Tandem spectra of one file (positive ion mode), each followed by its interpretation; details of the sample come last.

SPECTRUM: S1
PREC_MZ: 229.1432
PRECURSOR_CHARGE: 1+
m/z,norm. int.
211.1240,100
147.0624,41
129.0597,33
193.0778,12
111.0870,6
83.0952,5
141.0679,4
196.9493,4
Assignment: The ion is C12H21O4+. This scan alone may not settle the call. Some main peaks are unassigned, so the spectrum may be mixed. Eluted at 1182 s.

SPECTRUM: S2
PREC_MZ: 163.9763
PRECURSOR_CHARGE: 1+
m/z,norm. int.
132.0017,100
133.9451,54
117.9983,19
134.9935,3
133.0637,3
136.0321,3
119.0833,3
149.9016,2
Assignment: Probably not a sample metabolite as such: iron adduct ion, FeC3H8O4+. This scan alone may not settle the call. Eluted at 1183 s.

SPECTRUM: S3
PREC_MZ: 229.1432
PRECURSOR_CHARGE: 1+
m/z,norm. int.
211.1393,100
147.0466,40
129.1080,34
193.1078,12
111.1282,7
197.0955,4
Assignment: The ion is C12H21O4+. This scan alone may not settle the call. Some main peaks are unassigned, so the spectrum may be mixed. Eluted at 1183 s.

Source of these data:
Organism or sample type: Homo sapiens
Acquired on: LTQ Orbitrap Velos (Thermo Scientific)
Study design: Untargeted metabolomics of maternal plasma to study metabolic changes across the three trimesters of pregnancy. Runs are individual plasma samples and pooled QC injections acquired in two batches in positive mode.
Material: maternal plasma
Dataset: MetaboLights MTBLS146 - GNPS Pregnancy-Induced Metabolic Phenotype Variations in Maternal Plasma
Keywords: Homo sapiens
